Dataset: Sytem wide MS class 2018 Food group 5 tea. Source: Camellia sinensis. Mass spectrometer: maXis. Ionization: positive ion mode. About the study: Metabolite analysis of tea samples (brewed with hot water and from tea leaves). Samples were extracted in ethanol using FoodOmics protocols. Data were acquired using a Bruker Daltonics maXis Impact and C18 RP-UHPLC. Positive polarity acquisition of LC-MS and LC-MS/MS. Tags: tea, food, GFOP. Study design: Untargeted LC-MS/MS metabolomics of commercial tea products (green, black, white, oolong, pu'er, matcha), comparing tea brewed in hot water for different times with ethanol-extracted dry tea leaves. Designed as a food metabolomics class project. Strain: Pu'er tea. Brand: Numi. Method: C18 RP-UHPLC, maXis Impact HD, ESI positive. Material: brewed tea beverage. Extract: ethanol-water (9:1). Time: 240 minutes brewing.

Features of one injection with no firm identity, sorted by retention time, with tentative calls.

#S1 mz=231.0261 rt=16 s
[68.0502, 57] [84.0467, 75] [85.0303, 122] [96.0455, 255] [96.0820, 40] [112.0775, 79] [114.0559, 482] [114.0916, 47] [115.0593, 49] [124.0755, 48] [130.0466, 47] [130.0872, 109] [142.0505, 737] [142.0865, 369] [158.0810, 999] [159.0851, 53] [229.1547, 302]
No annotation.

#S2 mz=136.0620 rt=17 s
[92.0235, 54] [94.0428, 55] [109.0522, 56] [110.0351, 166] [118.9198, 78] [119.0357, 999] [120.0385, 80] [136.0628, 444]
The ion is C5H6N5+. A better scan would help confirm this. (p = 0.98).
Peak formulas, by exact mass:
- m/z 119.0357 C5H3N4+ (NH3 lost)
- m/z 136.0628 C5H6N5+ precursor

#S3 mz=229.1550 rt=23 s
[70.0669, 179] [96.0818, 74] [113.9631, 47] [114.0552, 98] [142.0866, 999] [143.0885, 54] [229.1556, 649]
[M]+ of C11H21N2O3; best candidate, uncertain: Tmap, CC(C(=O)N1CCCC1C(=O)[O-])[N+](C)(C)C. (p = 0.67).
Possible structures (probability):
- 67% Tmap, CC(C(=O)N1CCCC1C(=O)[O-])[N+](C)(C)C as [M]+
- 3% C[N+](C)(C)CCC(=O)N1CCCC1C(=O)O as [M]+ (in silico)
- 30% something else
Peak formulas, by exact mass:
- m/z 96.0818 C6H10N+
- m/z 114.0552 C5H8NO2+
- m/z 142.0866 C7H12NO2+ (C4H9NO lost)
- m/z 229.1556 C11H21N2O3+ precursor

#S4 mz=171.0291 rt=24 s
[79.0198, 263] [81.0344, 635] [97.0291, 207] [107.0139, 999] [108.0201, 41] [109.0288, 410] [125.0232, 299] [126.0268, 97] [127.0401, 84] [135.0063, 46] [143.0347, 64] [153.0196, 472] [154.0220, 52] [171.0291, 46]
Best ion formula, uncertain: C7H7O5+. This spectrum alone may not be enough to confirm it. (p = 0.64).
Possible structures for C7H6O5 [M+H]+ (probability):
- 34% Gallic acid, O=C(O)c1cc(O)c(O)c(O)c1
- 3% 7-oxabicyclo[4.2.0]octa-1(6),2,4-triene-4,5,8,8-tetrol, Oc1ccc2c(c1O)OC2(O)O
- 63% something else
Peak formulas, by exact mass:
- m/z 81.0344 C5H5O+ (C2H2O4 lost)
- m/z 97.0291 C5H5O2+ (C2H2O3 lost)
- m/z 109.0288 C6H5O2+ (CH2O3 lost)
- m/z 125.0232 C6H5O3+ (CH2O2 lost)
- m/z 127.0401 C6H7O3+ (CO2 lost)
- m/z 143.0347 C6H7O4+ (CO lost)
- m/z 153.0196 C7H5O4+ (H2O lost)
- m/z 171.0291 C7H7O5+ precursor

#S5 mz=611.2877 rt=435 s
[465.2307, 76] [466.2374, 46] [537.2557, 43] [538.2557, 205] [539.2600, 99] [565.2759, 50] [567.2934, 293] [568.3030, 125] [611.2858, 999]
The ion is C35H39N4O6+. A better scan would help confirm this.

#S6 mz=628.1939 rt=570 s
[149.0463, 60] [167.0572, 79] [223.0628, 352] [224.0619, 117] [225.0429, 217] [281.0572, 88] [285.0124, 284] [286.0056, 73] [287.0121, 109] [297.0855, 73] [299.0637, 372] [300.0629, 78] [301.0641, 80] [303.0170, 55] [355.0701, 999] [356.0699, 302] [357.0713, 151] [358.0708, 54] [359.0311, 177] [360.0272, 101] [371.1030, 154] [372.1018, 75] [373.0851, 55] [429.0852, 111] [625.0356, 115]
Likely siloxane background ion. (p = 0.95)

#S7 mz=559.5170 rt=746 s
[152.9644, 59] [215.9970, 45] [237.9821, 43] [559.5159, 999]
Likely inorganic or metal-containing ion. A better scan would help confirm this. (p = 0.60)
